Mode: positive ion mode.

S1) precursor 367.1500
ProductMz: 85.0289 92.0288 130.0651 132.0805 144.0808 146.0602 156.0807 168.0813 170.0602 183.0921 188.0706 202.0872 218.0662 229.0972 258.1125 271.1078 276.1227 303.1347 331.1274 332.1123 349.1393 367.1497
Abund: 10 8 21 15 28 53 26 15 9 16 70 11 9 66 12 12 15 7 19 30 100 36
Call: Likely 1-beta-D-Glucopyranosyl-L-tryptophan, NC(Cc1cn(C2OC(CO)C(O)C(O)C2O)c2ccccc12)C(=O)O or a close isomer (C17H22N2O7, [M+H]+). Confidence 0.86.
Chance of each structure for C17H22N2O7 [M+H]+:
- Tryptophan 2-C-mannoside, NC(Cc1c(C2OC(CO)C(O)C(O)C2O)[nH]c2ccccc12)C(=O)O: 0.30
- 1-beta-D-Glucopyranosyl-L-tryptophan, NC(Cc1cn(C2OC(CO)C(O)C(O)C2O)c2ccccc12)C(=O)O: 0.22
- O=C(O)C1Cc2c([nH]c3ccccc23)C(C(O)C(O)C(O)C(O)CO)N1: 0.03
- other: 0.45
Peaks:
- 85.0289: C4H5O2+
- 130.0651: C9H8N+
- 132.0805: C9H10N+
- 144.0808: C10H10N+
- 146.0602: C9H8NO+
- 156.0807: C11H10N+
- 168.0813: C12H10N+
- 170.0602: C11H8NO+
- 183.0921: C12H11N2+
- 188.0706: C11H10NO2+
- 202.0872: C12H12NO2+
- 218.0662: C8H12NO6+
- 229.0972: C13H13N2O2+
- 258.1125: C15H16NO3+
- 271.1078: C15H15N2O3+ (loss of C2H8O4)
- 276.1227: C15H18NO4+ (loss of C2H5NO3)
- 303.1347: C16H19N2O4+ (loss of CH2O2 + H2O)
- 332.1123: C17H18NO6+ (loss of H2O + NH3)
- 349.1393: C17H21N2O6+ (loss of H2O)
- 367.1497: precursor

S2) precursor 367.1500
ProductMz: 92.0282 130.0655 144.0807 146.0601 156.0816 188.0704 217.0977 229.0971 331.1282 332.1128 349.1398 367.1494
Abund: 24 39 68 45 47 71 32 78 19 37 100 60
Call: Likely 1-beta-D-Glucopyranosyl-L-tryptophan, NC(Cc1cn(C2OC(CO)C(O)C(O)C2O)c2ccccc12)C(=O)O or a close isomer (C17H22N2O7, [M+H]+). Confidence 0.82.
Chance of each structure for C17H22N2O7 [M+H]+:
- Tryptophan 2-C-mannoside, NC(Cc1c(C2OC(CO)C(O)C(O)C2O)[nH]c2ccccc12)C(=O)O: 0.30
- 1-beta-D-Glucopyranosyl-L-tryptophan, NC(Cc1cn(C2OC(CO)C(O)C(O)C2O)c2ccccc12)C(=O)O: 0.22
- O=C(O)C1Cc2c([nH]c3ccccc23)C(C(O)C(O)C(O)C(O)CO)N1: 0.03
- other: 0.45
Peaks:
- 130.0655: C9H8N+
- 144.0807: C10H10N+
- 146.0601: C9H8NO+
- 156.0816: C11H10N+
- 188.0704: C11H10NO2+
- 217.0977: C12H13N2O2+
- 229.0971: C13H13N2O2+
- 331.1282: C17H19N2O5+ (loss of 2 H2O)
- 332.1128: C17H18NO6+ (loss of H2O + NH3)
- 349.1398: C17H21N2O6+ (loss of H2O)
- 367.1494: precursor

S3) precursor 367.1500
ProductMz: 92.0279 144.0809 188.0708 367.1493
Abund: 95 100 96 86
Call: C17H23N2O7+; most likely C17H22N2O7 as [M+H]+. No structure assigned. A better scan would help confirm this. Confidence 0.91.
Chance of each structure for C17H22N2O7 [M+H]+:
- 1-beta-D-Glucopyranosyl-L-tryptophan, NC(Cc1cn(C2OC(CO)C(O)C(O)C2O)c2ccccc12)C(=O)O: 0.09
- Tryptophan 2-C-mannoside, NC(Cc1c(C2OC(CO)C(O)C(O)C2O)[nH]c2ccccc12)C(=O)O: 0.05
- other: 0.86
Peaks:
- 144.0809: C10H10N+
- 188.0708: C11H10NO2+
- 367.1493: precursor

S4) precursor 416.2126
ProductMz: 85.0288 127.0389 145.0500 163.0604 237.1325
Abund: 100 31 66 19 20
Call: C16H34NO11+; most likely C16H30O11 as [M+NH4]+. No structure assigned. Confidence 0.76.
Chance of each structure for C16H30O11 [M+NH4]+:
- CC(C)(C)OC1OC(COC2OC(CO)C(O)C(O)C2O)C(O)C(O)C1O: 0.28
- CCCCOC1OC(CO)C(OC2OC(CO)C(O)C(O)C2O)C(O)C1O: 0.13
- CC(C)(C)OC1OC(CO)C(OC2OC(CO)C(O)C(O)C2O)C(O)C1O: 0.07
- CCCCOCC1OC(OC2C(CO)OC(O)C(O)C2O)C(O)C(O)C1O: 0.05
- other: 0.47
Peaks:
- 85.0288: C4H5O2+
- 127.0389: C6H7O3+
- 145.0500: C6H9O4+
- 163.0604: C6H11O5+
- 237.1325: C10H21O6+

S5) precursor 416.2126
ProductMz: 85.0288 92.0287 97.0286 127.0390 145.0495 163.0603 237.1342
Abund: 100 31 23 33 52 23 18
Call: [M+NH4]+ of C16H30O11; a weak lead is CCCCOC1OC(CO)C(OC2OC(CO)C(O)C(O)C2O)C(O)C1O or something close to it. Confidence 0.52.
Chance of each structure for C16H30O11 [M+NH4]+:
- CCCCOC1OC(CO)C(OC2OC(CO)C(O)C(O)C2O)C(O)C1O: 0.34
- other: 0.66
Peaks:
- 85.0288: C4H5O2+
- 97.0286: C5H5O2+
- 127.0390: C6H7O3+
- 145.0495: C6H9O4+
- 163.0603: C6H11O5+
- 237.1342: C10H21O6+

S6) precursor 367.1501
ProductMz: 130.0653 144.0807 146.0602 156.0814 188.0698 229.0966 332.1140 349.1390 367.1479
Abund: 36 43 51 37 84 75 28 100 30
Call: Likely 1-beta-D-Glucopyranosyl-L-tryptophan, NC(Cc1cn(C2OC(CO)C(O)C(O)C2O)c2ccccc12)C(=O)O or a close isomer (C17H22N2O7, [M+H]+). Confidence 0.83.
Chance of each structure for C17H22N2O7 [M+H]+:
- Tryptophan 2-C-mannoside, NC(Cc1c(C2OC(CO)C(O)C(O)C2O)[nH]c2ccccc12)C(=O)O: 0.30
- 1-beta-D-Glucopyranosyl-L-tryptophan, NC(Cc1cn(C2OC(CO)C(O)C(O)C2O)c2ccccc12)C(=O)O: 0.22
- O=C(O)C1Cc2c([nH]c3ccccc23)C(C(O)C(O)C(O)C(O)CO)N1: 0.03
- other: 0.45
Peaks:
- 130.0653: C9H8N+
- 144.0807: C10H10N+
- 146.0602: C9H8NO+
- 156.0814: C11H10N+
- 188.0698: C11H10NO2+
- 229.0966: C13H13N2O2+
- 349.1390: C17H21N2O6+ (loss of H2O)
- 367.1479: precursor

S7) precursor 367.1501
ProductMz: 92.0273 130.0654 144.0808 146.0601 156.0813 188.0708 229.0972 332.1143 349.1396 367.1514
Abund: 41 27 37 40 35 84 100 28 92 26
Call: Likely 1-beta-D-Glucopyranosyl-L-tryptophan, NC(Cc1cn(C2OC(CO)C(O)C(O)C2O)c2ccccc12)C(=O)O or a close isomer (C17H22N2O7, [M+H]+). Confidence 0.82.
Chance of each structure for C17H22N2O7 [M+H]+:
- Tryptophan 2-C-mannoside, NC(Cc1c(C2OC(CO)C(O)C(O)C2O)[nH]c2ccccc12)C(=O)O: 0.30
- 1-beta-D-Glucopyranosyl-L-tryptophan, NC(Cc1cn(C2OC(CO)C(O)C(O)C2O)c2ccccc12)C(=O)O: 0.22
- O=C(O)C1Cc2c([nH]c3ccccc23)C(C(O)C(O)C(O)C(O)CO)N1: 0.03
- other: 0.45
Peaks:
- 130.0654: C9H8N+
- 144.0808: C10H10N+
- 146.0601: C9H8NO+
- 156.0813: C11H10N+
- 188.0708: C11H10NO2+
- 229.0972: C13H13N2O2+
- 349.1396: C17H21N2O6+ (loss of H2O)
- 367.1514: precursor

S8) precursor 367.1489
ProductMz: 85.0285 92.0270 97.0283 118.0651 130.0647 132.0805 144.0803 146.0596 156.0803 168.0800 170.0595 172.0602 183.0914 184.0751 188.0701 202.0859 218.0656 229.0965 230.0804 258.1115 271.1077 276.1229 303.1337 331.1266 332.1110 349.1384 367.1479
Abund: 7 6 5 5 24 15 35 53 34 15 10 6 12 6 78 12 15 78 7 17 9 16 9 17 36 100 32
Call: Likely 1-beta-D-Glucopyranosyl-L-tryptophan, NC(Cc1cn(C2OC(CO)C(O)C(O)C2O)c2ccccc12)C(=O)O or a close isomer (C17H22N2O7, [M+H]+). Confidence 0.86.
Chance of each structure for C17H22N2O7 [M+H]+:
- Tryptophan 2-C-mannoside, NC(Cc1c(C2OC(CO)C(O)C(O)C2O)[nH]c2ccccc12)C(=O)O: 0.30
- 1-beta-D-Glucopyranosyl-L-tryptophan, NC(Cc1cn(C2OC(CO)C(O)C(O)C2O)c2ccccc12)C(=O)O: 0.22
- O=C(O)C1Cc2c([nH]c3ccccc23)C(C(O)C(O)C(O)C(O)CO)N1: 0.03
- other: 0.45
Peaks:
- 85.0285: C4H5O2+
- 97.0283: C5H5O2+
- 118.0651: C8H8N+
- 130.0647: C9H8N+
- 132.0805: C9H10N+
- 144.0803: C10H10N+
- 146.0596: C9H8NO+
- 156.0803: C11H10N+
- 168.0800: C12H10N+
- 170.0595: C11H8NO+
- 172.0602: C7H10NO4+
- 183.0914: C12H11N2+
- 184.0751: C12H10NO+
- 188.0701: C11H10NO2+
- 202.0859: C12H12NO2+
- 218.0656: C8H12NO6+
- 229.0965: C13H13N2O2+
- 230.0804: C13H12NO3+
- 258.1115: C15H16NO3+
- 271.1077: C15H15N2O3+ (loss of C2H8O4)
- 276.1229: C15H18NO4+ (loss of C2H5NO3)
- 303.1337: C16H19N2O4+ (loss of CH2O2 + H2O)
- 349.1384: C17H21N2O6+ (loss of H2O)
- 367.1479: precursor

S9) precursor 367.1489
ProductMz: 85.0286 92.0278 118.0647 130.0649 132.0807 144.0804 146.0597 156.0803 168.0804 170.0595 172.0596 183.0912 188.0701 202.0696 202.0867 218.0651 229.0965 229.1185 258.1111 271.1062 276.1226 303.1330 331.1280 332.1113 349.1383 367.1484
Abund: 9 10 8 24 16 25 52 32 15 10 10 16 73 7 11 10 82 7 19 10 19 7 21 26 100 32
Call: Composition C17H23N2O7+; not identified further. Confidence 1.00.
Peaks:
- 85.0286: C4H5O2+
- 118.0647: C8H8N+
- 130.0649: C9H8N+
- 132.0807: C9H10N+
- 144.0804: C10H10N+
- 146.0597: C9H8NO+
- 156.0803: C11H10N+
- 168.0804: C12H10N+
- 170.0595: C11H8NO+
- 172.0596: C7H10NO4+
- 183.0912: C12H11N2+
- 188.0701: C11H10NO2+
- 202.0867: C12H12NO2+
- 218.0651: C8H12NO6+
- 229.0965: C13H13N2O2+
- 229.1185: C10H17N2O4+
- 276.1226: C15H18NO4+ (loss of C2H5NO3)
- 303.1330: C16H19N2O4+ (loss of CH2O2 + H2O)
- 331.1280: C17H19N2O5+ (loss of 2 H2O)
- 367.1484: precursor

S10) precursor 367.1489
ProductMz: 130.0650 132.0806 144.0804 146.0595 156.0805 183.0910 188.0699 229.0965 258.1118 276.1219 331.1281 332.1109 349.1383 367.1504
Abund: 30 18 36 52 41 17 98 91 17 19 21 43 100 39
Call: Likely 1-beta-D-Glucopyranosyl-L-tryptophan, NC(Cc1cn(C2OC(CO)C(O)C(O)C2O)c2ccccc12)C(=O)O or a close isomer (C17H22N2O7, [M+H]+). Confidence 0.86.
Chance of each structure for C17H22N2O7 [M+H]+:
- Tryptophan 2-C-mannoside, NC(Cc1c(C2OC(CO)C(O)C(O)C2O)[nH]c2ccccc12)C(=O)O: 0.30
- 1-beta-D-Glucopyranosyl-L-tryptophan, NC(Cc1cn(C2OC(CO)C(O)C(O)C2O)c2ccccc12)C(=O)O: 0.22
- O=C(O)C1Cc2c([nH]c3ccccc23)C(C(O)C(O)C(O)C(O)CO)N1: 0.03
- other: 0.45
Peaks:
- 130.0650: C9H8N+
- 132.0806: C9H10N+
- 144.0804: C10H10N+
- 146.0595: C9H8NO+
- 156.0805: C11H10N+
- 183.0910: C12H11N2+
- 188.0699: C11H10NO2+
- 229.0965: C13H13N2O2+
- 258.1118: C15H16NO3+
- 331.1281: C17H19N2O5+ (loss of 2 H2O)
- 349.1383: C17H21N2O6+ (loss of H2O)
- 367.1504: precursor

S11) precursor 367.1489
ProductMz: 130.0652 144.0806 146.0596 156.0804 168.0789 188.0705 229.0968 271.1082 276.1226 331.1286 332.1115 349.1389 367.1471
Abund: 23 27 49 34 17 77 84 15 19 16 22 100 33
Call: Likely 1-beta-D-Glucopyranosyl-L-tryptophan, NC(Cc1cn(C2OC(CO)C(O)C(O)C2O)c2ccccc12)C(=O)O or a close isomer (C17H22N2O7, [M+H]+). Confidence 0.85.
Chance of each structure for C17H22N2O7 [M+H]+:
- Tryptophan 2-C-mannoside, NC(Cc1c(C2OC(CO)C(O)C(O)C2O)[nH]c2ccccc12)C(=O)O: 0.30
- 1-beta-D-Glucopyranosyl-L-tryptophan, NC(Cc1cn(C2OC(CO)C(O)C(O)C2O)c2ccccc12)C(=O)O: 0.22
- O=C(O)C1Cc2c([nH]c3ccccc23)C(C(O)C(O)C(O)C(O)CO)N1: 0.03
- other: 0.45
Peaks:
- 130.0652: C9H8N+
- 144.0806: C10H10N+
- 146.0596: C9H8NO+
- 156.0804: C11H10N+
- 168.0789: C9H12O3+•
- 188.0705: C11H10NO2+
- 229.0968: C13H13N2O2+
- 271.1082: C15H15N2O3+ (loss of C2H8O4)
- 276.1226: C15H18NO4+ (loss of C2H5NO3)
- 331.1286: C17H19N2O5+ (loss of 2 H2O)
- 349.1389: C17H21N2O6+ (loss of H2O)
- 367.1471: precursor

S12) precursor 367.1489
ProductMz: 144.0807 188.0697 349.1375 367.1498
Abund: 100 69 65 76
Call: C17H23N2O7+; most likely C17H22N2O7 as [M+H]+. No structure assigned. A better scan would help confirm this. Confidence 0.91.
Chance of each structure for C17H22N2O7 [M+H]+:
- 1-beta-D-Glucopyranosyl-L-tryptophan, NC(Cc1cn(C2OC(CO)C(O)C(O)C2O)c2ccccc12)C(=O)O: 0.09
- Tryptophan 2-C-mannoside, NC(Cc1c(C2OC(CO)C(O)C(O)C2O)[nH]c2ccccc12)C(=O)O: 0.05
- other: 0.86
Peaks:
- 144.0807: C10H10N+
- 188.0697: C11H10NO2+
- 367.1498: precursor

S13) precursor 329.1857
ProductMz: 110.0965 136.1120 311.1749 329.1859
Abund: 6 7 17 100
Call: C19H25N2O3+; most likely C19H24N2O3 as [M+H]+. No structure assigned. Confidence 0.89.
Peaks:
- 110.0965: C7H12N+
- 136.1120: C9H14N+
- 311.1749: C19H23N2O2+ (loss of H2O)
- 329.1859: precursor

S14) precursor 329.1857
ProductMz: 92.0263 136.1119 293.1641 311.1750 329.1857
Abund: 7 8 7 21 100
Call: C19H25N2O3+; most likely C19H24N2O3 as [M+H]+. No structure assigned. Confidence 0.88.
Peaks:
- 92.0263: C6H4O+•
- 136.1119: C9H14N+
- 293.1641: C19H21N2O+ (loss of 2 H2O)
- 311.1750: C19H23N2O2+ (loss of H2O)
- 329.1857: precursor

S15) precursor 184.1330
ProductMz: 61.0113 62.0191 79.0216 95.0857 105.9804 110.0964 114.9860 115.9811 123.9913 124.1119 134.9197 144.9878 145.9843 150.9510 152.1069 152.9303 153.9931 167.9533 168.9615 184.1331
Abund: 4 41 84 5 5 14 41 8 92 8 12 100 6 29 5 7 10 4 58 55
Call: Composition C10H18NO2+; not identified further. May be an in-source fragment. Much of the strong signal is not assigned to this ion.

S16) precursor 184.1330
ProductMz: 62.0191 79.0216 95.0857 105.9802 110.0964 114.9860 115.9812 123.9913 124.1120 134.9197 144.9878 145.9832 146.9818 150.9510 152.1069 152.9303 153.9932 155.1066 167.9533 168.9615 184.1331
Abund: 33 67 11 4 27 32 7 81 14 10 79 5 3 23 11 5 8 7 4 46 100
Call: Composition C10H18NO2+; not identified further. May be an in-source fragment. Much of the strong signal is not assigned to this ion.
